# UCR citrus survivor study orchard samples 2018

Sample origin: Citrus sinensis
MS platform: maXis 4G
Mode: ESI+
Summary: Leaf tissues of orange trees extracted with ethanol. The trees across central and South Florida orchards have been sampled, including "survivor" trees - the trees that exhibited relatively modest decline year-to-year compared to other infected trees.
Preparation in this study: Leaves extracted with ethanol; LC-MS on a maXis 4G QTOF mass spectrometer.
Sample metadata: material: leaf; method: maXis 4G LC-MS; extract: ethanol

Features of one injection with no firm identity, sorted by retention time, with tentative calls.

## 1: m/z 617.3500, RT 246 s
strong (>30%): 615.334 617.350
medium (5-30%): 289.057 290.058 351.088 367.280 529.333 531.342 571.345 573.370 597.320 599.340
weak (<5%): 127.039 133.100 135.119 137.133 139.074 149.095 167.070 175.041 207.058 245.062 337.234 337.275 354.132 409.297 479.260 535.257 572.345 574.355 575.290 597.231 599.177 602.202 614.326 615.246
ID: The ion is C29H54NaO12+. Another ion of the same compound would help confirm this.

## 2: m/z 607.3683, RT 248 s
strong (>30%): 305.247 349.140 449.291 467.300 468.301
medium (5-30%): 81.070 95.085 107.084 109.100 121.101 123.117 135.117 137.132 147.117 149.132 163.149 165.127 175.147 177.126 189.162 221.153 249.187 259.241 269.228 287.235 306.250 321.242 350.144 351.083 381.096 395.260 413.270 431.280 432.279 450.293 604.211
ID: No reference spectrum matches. No formula scored well. Low-mass fragments fit 165.127 C11H17O+, 149.132 C11H17+, 147.117 C11H15+, 137.132 C10H17+, 135.117 C10H15+, 123.117 C9H15+, 121.101 C9H13+, 109.100 C8H13+, 95.085 C7H11+, 81.070 C6H9+.

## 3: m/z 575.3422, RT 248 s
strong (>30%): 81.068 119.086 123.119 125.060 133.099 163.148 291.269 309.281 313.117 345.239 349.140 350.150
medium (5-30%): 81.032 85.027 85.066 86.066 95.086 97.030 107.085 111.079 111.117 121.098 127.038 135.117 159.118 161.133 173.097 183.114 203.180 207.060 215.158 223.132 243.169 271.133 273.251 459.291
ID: Tentative composition C29H51O11+. A better scan would help confirm this.

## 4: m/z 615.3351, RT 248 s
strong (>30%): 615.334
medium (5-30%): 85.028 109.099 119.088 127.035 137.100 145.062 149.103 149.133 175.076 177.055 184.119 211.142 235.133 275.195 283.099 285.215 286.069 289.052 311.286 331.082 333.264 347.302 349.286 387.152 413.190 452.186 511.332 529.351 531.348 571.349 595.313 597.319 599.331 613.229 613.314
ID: Tentative composition C29H52NaO12+. Another ion of the same compound would help confirm this.

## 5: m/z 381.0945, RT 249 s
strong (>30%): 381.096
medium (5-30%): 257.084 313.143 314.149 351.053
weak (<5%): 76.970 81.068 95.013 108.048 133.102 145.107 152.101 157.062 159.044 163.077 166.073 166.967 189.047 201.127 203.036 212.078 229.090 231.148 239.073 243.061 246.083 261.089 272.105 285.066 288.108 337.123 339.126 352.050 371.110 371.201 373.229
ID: Tentative composition C19H18NaO7+. A better scan would help confirm this.

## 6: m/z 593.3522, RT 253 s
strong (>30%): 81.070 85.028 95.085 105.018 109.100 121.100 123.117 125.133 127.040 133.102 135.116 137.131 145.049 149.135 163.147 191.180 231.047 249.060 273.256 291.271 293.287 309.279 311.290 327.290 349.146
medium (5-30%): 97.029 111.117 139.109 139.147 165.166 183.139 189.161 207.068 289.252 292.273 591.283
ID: Likely formula C29H52O12 ([M+H]+, ion C29H53O12+).

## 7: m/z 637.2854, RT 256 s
strong (>30%): 415.209 475.233 [C26H35O8+]
medium (5-30%): 95.013 [C5H3O2+] 95.049 [C6H7O+] 121.100 143.084 145.102 [C11H13+] 157.101 [C12H13+] 159.082 161.060 [C10H9O2+] 161.134 163.147 169.100 [C13H13+] 171.118 173.097 [C12H13O+] 175.077 177.053 185.099 185.133 199.111 [C14H15O+] 211.112 [C15H15O+] 229.162 309.180 337.177 353.176 369.206 [C23H29O4+] 371.185 [C22H27O5+] 379.185 381.094 393.206 [C25H29O4+] 397.200 [C24H29O5+] 413.233 [C25H33O5+] 416.213 457.222 [C26H33O7+] 476.237 477.236
ID: Tentative composition C32H45O13+. Another ion of the same compound would help confirm this. Estimated probability 0.63.

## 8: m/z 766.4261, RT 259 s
strong (>30%): 140.944 207.068 [C14H9NO+•] 281.077 284.135 355.178 681.410 763.279 766.427 [precursor]
medium (5-30%): 95.051 116.053 119.084 127.041 [C9H5N+•] 145.051 [C7H5N4+] 155.083 157.137 159.093 191.144 192.098 255.111 [C13H13N5O+•] 256.145 [C15H18N3O+] 256.165 [C12H22N3O3+] 259.104 282.085 [C13H10N6O2+•] 299.086 307.179 [C18H21N5+•] 323.257 [C20H35O3+] 339.204 [C17H23N8+] 417.182 467.317 507.221 518.180 [C29H28NO8+] 543.340 612.551 723.376 763.403 763.456
ID: Likely formula C38H55N9O8 ([M+H]+, ion C38H56N9O8+). A better scan would help confirm this. Estimated probability 0.86.

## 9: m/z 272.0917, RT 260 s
strong (>30%): 257.068 [C14H11NO4+•] 272.092 [precursor]
medium (5-30%): 214.048 242.047 258.072
weak (<5%): 168.041 183.073 185.045 190.171 215.053 229.078 259.074
ID: Likely formula C15H13NO4 ([M+H]+, ion C15H14NO4+). A better scan would help confirm this. Estimated probability 0.76.

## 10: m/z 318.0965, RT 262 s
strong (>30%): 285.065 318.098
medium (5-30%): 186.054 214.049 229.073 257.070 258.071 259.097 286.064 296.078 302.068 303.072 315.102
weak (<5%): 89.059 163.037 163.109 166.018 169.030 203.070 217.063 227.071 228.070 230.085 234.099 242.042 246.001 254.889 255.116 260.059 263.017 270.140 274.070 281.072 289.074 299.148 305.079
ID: Tentative composition C16H16NO6+.

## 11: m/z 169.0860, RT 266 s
strong (>30%): 81.069 [C6H9+ (loss of C3H4O3)] 109.064 [C7H9O+ (loss of C2H4O2)] 141.090 [C8H13O2+ (loss of CO)]
medium (5-30%): 79.054 [C6H7+ (loss of C3H6O3)] 82.077 97.967 109.021 154.068
weak (<5%): 113.079 126.987 142.093
ID: The ion is C9H13O3+. A better scan would help confirm this. Estimated probability 0.98.

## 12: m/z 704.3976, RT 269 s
strong (>30%): 591.311 686.384 [C34H52N7O8+ (loss of H2O)] 687.385 704.398 [precursor]
medium (5-30%): 86.095 [C5H12N+] 120.079 143.122 171.113 [C8H15N2O2+] 185.090 [C6H11N5O2+•] 185.131 205.095 [C9H11N5O+•] 207.066 [C12H7N4+] 221.126 223.130 251.071 256.132 [C16H18NO2+] 269.073 [C6H13N4O8+] 288.131 [C12H20N2O6+•] 306.141 318.176 332.162 [C18H18N7+] 371.172 389.231 [C23H33O5+] 391.239 402.214 419.228 [C21H31N4O5+] 437.285 [C20H41N2O8+] 532.317 [C32H42N3O4+] 573.294 [C32H39N5O5+•] 592.312 603.347 [C30H47N6O7+] 668.373 669.378 676.417 677.410 688.401
ID: Likely formula C34H53N7O9 ([M+H]+, ion C34H54N7O9+). Likely class: Carboxylic acids and derivatives. Estimated probability 0.85.

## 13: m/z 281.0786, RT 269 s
strong (>30%): 121.064 [C8H9O+] 131.048 [C9H7O+] 281.076 [precursor]
medium (5-30%): 103.054 [C8H7+] 122.068 152.107 162.090
weak (<5%): 93.068 111.046 119.062 131.023 132.053 135.118 149.092 153.108 165.069 177.006 183.109 188.100 189.076 191.161 195.055 205.091 209.133 220.102 229.114 236.113 249.017 255.091 255.160 257.145 261.149
ID: Likely formula C15H14O4 ([M+Na]+, ion C15H14NaO4+). A better scan would help confirm this. Estimated probability 0.72.

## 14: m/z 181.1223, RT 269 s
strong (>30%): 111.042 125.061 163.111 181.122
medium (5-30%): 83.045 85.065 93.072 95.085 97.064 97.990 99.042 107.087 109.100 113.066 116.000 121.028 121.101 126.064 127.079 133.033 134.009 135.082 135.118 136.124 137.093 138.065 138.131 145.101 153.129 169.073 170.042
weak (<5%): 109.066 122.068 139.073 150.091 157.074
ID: Likely formula C11H16O2 ([M+H]+, ion C11H17O2+).

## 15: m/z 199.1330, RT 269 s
strong (>30%): 111.044 [C6H7O2+ (loss of C5H12O)] 181.122 [C11H17O2+ (loss of H2O)]
medium (5-30%): 85.065 [C5H9O+] 95.047 123.043 125.060 [C7H9O2+ (loss of C4H10O)] 127.076 [C7H11O2+ (loss of C4H8O)] 135.118 141.092 [C8H13O2+ (loss of C3H6O)] 145.102 153.127 [C10H17O+ (loss of CH2O2)] 155.072 163.111 [C11H15O+ (loss of 2 H2O)] 169.086 [C9H13O3+ (loss of C2H6)] 182.123 199.135
weak (<5%): 93.071 107.085 109.066 [C7H9O+ (loss of C4H10O2)] 109.101 112.048 123.083 135.078 139.070 141.054 [C7H9O3+ (loss of C4H10)] 185.048 187.095 192.823 197.055
ID: Likely formula C11H18O3 ([M+H]+, ion C11H19O3+). A better scan would help confirm this. Estimated probability 0.89.
